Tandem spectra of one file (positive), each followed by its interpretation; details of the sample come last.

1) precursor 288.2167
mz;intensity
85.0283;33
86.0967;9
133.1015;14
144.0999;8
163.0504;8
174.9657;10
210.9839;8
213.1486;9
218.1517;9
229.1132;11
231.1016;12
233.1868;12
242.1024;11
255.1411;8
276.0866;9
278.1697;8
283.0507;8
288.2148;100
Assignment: Low-mass fragments fit 86.0967 C5H12N+, 85.0283 C4H5O2+. Observed at 3.6 min.

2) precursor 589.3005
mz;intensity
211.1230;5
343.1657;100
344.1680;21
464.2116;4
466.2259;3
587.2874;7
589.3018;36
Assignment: [M+H]+ of C33H40N4O6; best candidate, uncertain: C=CC1=C(C)C(CC2=NC(=Cc3[nH]c(CC4NC(=O)C(C)=C4CC)c(C)c3CCC(=O)O)C(CCC(=O)O)=C2C)NC1=O. Class: Tetrapyrroles and derivatives. Confidence 0.59. Observed at 3.6 min.
Ranked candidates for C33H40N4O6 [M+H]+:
  59% C=CC1=C(C)C(CC2=NC(=Cc3[nH]c(CC4NC(=O)C(C)=C4CC)c(C)c3CCC(=O)O)C(CCC(=O)O)=C2C)NC1=O
  41% none of these
Peak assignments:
  211.1230 = C14H15N2+
  343.1657 = C19H23N2O4+
  589.3018 = precursor

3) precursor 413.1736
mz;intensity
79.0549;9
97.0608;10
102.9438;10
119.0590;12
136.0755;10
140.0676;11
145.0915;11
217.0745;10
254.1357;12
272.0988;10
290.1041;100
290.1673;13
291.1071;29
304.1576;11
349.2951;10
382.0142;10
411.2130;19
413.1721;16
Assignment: Best ion formula, uncertain: C22H26ClN4O2+. Observed at 3.7 min.

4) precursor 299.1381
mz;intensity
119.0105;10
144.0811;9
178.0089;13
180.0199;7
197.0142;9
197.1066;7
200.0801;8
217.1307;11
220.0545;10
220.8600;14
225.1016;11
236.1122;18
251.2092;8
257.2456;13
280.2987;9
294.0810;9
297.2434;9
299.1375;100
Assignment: Best ion formula, uncertain: C17H19N2O3+. This scan alone may not settle the call. Observed at 3.7 min.

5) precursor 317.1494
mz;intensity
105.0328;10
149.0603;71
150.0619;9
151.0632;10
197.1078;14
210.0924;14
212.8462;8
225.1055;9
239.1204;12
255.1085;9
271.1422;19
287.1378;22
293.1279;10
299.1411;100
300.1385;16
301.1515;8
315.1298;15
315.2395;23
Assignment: Best ion formula, uncertain: C17H21N2O4+. Observed at 3.7 min.

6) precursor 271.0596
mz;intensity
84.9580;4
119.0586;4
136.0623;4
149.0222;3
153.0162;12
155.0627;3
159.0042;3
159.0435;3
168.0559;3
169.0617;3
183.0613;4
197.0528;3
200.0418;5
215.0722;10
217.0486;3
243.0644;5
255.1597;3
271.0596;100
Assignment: Ion formula C15H11O5+; adduct and structure open. Observed at 3.8 min.

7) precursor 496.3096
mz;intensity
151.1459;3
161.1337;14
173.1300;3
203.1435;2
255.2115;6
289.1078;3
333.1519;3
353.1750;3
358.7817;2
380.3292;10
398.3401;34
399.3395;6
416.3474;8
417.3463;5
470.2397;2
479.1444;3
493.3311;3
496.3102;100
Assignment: Best ion formula, uncertain: C27H46NO5S+. Observed at 3.8 min.

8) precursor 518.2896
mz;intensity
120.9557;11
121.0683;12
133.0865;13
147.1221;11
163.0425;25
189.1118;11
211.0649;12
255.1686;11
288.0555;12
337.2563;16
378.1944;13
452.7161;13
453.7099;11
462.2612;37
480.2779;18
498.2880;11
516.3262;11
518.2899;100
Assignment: Best ion formula, uncertain: C27H45NNaO5S+. This ion alone may not settle the call. Observed at 3.8 min.

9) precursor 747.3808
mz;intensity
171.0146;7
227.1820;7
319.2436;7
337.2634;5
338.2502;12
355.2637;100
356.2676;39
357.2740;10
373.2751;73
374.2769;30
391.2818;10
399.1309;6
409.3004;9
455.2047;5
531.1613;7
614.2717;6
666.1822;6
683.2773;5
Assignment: Best ion formula, uncertain: C36H59O16+. Class: Steroids and steroid derivatives. This scan alone may not settle the call. Confidence 0.88. Observed at 3.9 min.
Peak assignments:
  171.0146 = C3H7O8+
  355.2637 = C24H35O2+
  373.2751 = C24H37O3+

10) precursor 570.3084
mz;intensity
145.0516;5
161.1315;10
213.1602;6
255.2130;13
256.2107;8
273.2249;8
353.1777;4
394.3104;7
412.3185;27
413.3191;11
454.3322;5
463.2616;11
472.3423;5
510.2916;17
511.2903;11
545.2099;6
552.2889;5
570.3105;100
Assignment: Best ion formula, uncertain: C29H48NO8S+. This scan alone may not settle the call. Observed at 3.9 min.

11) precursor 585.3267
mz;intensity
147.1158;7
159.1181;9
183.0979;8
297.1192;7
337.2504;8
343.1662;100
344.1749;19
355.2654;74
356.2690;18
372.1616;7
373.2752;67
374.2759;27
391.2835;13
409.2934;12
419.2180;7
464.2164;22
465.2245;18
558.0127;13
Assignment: Ion C30H49O11+, likely [M+H]+ of C30H48O11; structure open. Much of the strong signal is not assigned to this ion. Observed at 4.0 min.

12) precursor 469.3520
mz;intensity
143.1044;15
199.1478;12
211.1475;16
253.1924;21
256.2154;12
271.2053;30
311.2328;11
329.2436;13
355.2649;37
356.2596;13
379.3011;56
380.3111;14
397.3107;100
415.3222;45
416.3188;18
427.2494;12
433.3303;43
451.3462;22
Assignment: Ion C27H49O6+, likely [M+H]+ of C27H48O6; structure open. Class: Steroids and steroid derivatives. Confidence 0.85. Observed at 4.0 min.
Peak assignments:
  199.1478 = C15H19+
  211.1475 = C16H19+
  379.3011 = C27H39O+ (loss of H10O5)
  397.3107 = C27H41O2+ (loss of H8O4)
  415.3222 = C27H43O3+ (loss of 3 H2O)
  433.3303 = C27H45O4+ (loss of 2 H2O)

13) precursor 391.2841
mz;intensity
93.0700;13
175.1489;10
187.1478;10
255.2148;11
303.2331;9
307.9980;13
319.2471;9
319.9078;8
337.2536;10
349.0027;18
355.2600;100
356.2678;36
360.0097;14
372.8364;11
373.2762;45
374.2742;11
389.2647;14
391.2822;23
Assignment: Ion formula C24H39O4+; adduct and structure open. Observed at 4.0 min.

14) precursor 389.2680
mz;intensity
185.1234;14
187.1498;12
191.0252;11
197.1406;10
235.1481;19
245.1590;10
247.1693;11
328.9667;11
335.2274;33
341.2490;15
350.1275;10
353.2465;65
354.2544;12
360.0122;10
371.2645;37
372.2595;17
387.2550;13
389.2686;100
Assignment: Ion C24H37O4+, likely [M+H]+ of C24H36O4; structure open. Observed at 4.1 min.

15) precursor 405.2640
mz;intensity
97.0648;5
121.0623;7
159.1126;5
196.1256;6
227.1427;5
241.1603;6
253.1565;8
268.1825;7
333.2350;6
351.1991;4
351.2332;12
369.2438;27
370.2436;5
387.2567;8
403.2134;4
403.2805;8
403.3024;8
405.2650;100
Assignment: Ion C24H37O5+, likely [M+H]+ of C24H36O5; structure open. Observed at 4.1 min.

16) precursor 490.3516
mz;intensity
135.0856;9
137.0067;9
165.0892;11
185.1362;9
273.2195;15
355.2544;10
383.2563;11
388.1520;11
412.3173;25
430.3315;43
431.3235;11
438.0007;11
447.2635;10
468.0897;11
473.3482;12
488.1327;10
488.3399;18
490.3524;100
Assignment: Best ion formula, uncertain: C29H48NO5+. Observed at 4.1 min.

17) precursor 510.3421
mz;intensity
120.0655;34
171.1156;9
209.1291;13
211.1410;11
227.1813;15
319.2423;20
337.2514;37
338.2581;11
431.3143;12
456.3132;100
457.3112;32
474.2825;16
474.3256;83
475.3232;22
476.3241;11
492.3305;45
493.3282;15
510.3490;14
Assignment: Ion formula C28H48NO7+; adduct and structure open. This scan alone may not settle the call. Observed at 4.1 min.

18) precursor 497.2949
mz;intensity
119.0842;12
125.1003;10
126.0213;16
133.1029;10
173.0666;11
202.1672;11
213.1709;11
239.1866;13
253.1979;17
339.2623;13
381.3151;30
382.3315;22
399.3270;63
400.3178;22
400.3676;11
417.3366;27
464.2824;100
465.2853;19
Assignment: Ion formula C27H45O6S+; adduct and structure open. This scan alone may not settle the call. Much of the strong signal is not assigned to this ion. Observed at 4.1 min.

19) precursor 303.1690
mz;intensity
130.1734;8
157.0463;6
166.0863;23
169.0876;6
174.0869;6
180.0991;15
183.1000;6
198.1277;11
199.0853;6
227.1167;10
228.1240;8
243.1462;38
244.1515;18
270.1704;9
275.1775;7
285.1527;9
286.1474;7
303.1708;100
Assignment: Ion formula C17H23N2O3+; adduct and structure open. This scan alone may not settle the call. Observed at 4.1 min.

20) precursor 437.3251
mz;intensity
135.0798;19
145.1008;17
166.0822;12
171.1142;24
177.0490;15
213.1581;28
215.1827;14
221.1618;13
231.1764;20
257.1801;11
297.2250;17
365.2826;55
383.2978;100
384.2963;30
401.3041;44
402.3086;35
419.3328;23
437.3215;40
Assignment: Best ion formula, uncertain: C26H45O5+. Observed at 4.2 min.

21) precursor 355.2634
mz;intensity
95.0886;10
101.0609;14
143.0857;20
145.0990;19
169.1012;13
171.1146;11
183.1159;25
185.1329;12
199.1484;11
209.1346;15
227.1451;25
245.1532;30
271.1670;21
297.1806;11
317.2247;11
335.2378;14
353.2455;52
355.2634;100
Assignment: Ion formula C24H35O2+; adduct and structure open. This scan alone may not settle the call. Observed at 4.2 min.

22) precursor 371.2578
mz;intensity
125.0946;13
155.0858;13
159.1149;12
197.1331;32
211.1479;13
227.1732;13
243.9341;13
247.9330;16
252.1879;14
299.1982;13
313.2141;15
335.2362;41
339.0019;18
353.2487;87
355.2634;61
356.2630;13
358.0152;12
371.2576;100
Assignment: Ion formula C24H35O3+; adduct and structure open. Observed at 4.2 min.

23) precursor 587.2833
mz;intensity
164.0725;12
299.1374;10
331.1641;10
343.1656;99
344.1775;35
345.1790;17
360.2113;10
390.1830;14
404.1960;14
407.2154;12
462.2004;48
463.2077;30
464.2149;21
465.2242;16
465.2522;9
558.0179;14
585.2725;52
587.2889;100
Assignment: Ion C33H39N4O6+, likely [M+H]+ of C33H38N4O6; structure open. Observed at 4.2 min.

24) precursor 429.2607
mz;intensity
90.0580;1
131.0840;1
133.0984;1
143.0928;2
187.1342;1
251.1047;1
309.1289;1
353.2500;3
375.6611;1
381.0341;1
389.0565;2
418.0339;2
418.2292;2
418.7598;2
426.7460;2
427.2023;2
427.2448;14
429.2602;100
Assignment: Best ion formula, uncertain: C24H38NaO5+. Observed at 4.2 min.

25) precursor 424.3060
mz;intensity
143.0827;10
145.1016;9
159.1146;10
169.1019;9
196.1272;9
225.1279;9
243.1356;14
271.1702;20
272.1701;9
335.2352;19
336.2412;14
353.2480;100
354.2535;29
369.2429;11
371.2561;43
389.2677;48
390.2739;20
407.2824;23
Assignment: Ion formula C24H42NO5+; adduct and structure open. This scan alone may not settle the call. Observed at 4.2 min.

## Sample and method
Organism: Homo sapiens
Acquired on: impact
Preparation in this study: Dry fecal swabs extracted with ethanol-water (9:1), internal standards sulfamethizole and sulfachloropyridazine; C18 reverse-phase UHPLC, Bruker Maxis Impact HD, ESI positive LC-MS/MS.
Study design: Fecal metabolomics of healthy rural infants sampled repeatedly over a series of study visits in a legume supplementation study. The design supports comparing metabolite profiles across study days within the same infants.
Run details: time: day 24; material: feces; extract: ethanol-water (9:1); clinical group: healthy; method: C18 reverse phase, ESI positive, Maxis Impact HD
Project: Malawi Legume Study
Repository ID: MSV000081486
